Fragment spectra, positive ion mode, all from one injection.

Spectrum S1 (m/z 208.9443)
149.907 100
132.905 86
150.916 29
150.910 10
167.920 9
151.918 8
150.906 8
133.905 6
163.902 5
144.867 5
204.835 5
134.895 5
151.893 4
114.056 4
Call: Likely inorganic or metal-containing ion. Estimated probability 0.80. It comes off at 14.3 min. Energy setting: 15.

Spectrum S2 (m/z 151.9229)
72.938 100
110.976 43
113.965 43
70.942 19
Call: Likely inorganic or metal-containing ion. This scan alone may not settle the call. Estimated probability 0.78. It comes off at 14.9 min. Energy setting: 15.

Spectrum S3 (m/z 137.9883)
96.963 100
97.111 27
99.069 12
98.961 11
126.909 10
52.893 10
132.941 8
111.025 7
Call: Likely inorganic or metal-containing ion. This scan alone may not settle the call. Estimated probability 0.78. It comes off at 14.3 min. Energy setting: 15.

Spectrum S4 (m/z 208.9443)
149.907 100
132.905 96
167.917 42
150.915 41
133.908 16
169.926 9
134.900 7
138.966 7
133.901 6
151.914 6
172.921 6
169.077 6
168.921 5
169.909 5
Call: Likely inorganic or metal-containing ion. Estimated probability 0.80. It comes off at 14.6 min. Energy setting: 15.

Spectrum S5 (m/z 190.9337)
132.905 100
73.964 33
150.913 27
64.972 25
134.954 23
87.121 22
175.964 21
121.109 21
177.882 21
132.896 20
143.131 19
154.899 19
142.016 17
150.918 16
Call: Likely inorganic or metal-containing ion. This scan alone may not settle the call. Estimated probability 0.78. It comes off at 14.8 min. Energy setting: 15.

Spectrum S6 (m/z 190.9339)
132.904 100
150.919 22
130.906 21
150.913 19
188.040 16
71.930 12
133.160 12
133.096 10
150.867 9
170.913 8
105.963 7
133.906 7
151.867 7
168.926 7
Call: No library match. Formula: undetermined. It comes off at 14.3 min. Energy setting: 15.

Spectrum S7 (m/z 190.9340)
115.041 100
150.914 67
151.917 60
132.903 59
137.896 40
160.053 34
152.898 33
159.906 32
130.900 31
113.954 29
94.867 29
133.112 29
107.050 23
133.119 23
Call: Likely inorganic or metal-containing ion. This scan alone may not settle the call. Estimated probability 0.77. It comes off at 14.9 min. Energy setting: 15.

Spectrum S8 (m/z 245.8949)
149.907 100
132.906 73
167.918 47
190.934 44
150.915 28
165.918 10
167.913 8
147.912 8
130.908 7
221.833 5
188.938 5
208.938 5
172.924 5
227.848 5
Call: Likely inorganic or metal-containing ion. Estimated probability 0.80. It comes off at 14.3 min. Energy setting: 15.

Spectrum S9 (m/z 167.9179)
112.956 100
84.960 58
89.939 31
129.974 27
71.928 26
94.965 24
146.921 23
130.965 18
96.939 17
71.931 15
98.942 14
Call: Likely inorganic or metal-containing ion. This scan alone may not settle the call. Estimated probability 0.78. It comes off at 14.3 min. Energy setting: 15.

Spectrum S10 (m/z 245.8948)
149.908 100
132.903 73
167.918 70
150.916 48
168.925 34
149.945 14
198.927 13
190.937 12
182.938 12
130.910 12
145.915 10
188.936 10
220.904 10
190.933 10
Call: Likely inorganic or metal-containing ion. Estimated probability 0.80. It comes off at 14.6 min. Energy setting: 15.

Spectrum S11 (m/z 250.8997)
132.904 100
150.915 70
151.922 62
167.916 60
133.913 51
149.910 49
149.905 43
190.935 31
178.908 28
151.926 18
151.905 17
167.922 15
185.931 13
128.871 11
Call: Likely inorganic or metal-containing ion. This scan alone may not settle the call. Estimated probability 0.78. It comes off at 14.9 min. Energy setting: 15.

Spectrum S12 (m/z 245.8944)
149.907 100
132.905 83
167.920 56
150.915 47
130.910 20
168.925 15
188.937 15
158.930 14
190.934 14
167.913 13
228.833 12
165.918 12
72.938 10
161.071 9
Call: Likely inorganic or metal-containing ion. Estimated probability 0.80. It comes off at 14.7 min. Energy setting: 15.

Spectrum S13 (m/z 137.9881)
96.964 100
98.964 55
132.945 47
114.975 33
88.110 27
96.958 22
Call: Likely inorganic or metal-containing ion. This scan alone may not settle the call. Estimated probability 0.78. It comes off at 14.8 min. Energy setting: 15.

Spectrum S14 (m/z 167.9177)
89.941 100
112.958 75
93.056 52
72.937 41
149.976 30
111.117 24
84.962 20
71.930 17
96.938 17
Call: Likely inorganic or metal-containing ion. Estimated probability 0.80. It comes off at 14.5 min. Energy setting: 15.

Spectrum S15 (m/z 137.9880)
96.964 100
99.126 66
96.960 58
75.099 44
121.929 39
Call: Likely inorganic or metal-containing ion. This scan alone may not settle the call. Estimated probability 0.78. It comes off at 14.6 min. Energy setting: 15.

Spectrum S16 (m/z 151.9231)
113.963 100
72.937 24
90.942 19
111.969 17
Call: Likely inorganic or metal-containing ion. This scan alone may not settle the call. Estimated probability 0.77. It comes off at 14.3 min. Energy setting: 15.

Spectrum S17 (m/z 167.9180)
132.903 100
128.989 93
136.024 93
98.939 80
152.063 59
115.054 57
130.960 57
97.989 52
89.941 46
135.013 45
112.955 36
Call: Likely inorganic or metal-containing ion. This scan alone may not settle the call. Estimated probability 0.78. It comes off at 14.8 min. Energy setting: 15.

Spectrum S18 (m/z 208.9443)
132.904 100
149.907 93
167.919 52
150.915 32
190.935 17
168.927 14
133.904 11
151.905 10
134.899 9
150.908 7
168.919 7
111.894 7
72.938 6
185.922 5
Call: Likely inorganic or metal-containing ion. Estimated probability 0.80. It comes off at 14.7 min. Energy setting: 15.

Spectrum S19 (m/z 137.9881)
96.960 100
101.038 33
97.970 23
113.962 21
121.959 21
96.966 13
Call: Likely inorganic or metal-containing ion. This scan alone may not settle the call. Estimated probability 0.78. It comes off at 14.4 min. Energy setting: 15.

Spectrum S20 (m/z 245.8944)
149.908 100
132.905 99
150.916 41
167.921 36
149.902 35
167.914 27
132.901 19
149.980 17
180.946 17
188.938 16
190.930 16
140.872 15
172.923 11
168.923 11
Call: Likely inorganic or metal-containing ion. This scan alone may not settle the call. Estimated probability 0.78. It comes off at 15.0 min. Energy setting: 15.

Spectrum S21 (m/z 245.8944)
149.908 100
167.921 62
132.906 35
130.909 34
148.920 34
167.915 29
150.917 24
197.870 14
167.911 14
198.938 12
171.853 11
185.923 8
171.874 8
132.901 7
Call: Likely inorganic or metal-containing ion. This scan alone may not settle the call. Estimated probability 0.78. It comes off at 14.9 min. Energy setting: 15.

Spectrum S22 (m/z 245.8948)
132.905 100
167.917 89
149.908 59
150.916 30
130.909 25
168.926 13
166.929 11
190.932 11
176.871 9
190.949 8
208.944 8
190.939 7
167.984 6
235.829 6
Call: Likely inorganic or metal-containing ion. Estimated probability 0.80. It comes off at 14.4 min. Energy setting: 15.

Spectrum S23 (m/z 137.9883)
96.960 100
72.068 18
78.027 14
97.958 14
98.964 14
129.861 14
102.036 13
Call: Likely inorganic or metal-containing ion. Estimated probability 0.80. It comes off at 14.1 min. Energy setting: 15.

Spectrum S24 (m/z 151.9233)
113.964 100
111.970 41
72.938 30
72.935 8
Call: Likely inorganic or metal-containing ion. This scan alone may not settle the call. Estimated probability 0.76. It comes off at 14.5 min. Energy setting: 15.

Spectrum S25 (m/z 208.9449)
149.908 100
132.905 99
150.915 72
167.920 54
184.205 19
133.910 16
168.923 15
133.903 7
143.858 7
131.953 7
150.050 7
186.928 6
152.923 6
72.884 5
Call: Likely inorganic or metal-containing ion. Estimated probability 0.80. It comes off at 15.0 min. Energy setting: 15.

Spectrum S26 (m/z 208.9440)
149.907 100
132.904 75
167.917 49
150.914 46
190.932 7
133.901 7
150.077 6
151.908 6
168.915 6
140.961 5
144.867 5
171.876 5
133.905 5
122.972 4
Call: Likely inorganic or metal-containing ion. Estimated probability 0.80. It comes off at 14.4 min. Energy setting: 15.

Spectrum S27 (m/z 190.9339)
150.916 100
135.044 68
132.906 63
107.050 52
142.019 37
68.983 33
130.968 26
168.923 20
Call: Likely inorganic or metal-containing ion. This scan alone may not settle the call. Estimated probability 0.76. It comes off at 14.2 min. Energy setting: 15.

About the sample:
Mass spectrometer: Waters SYNAPT G2-S
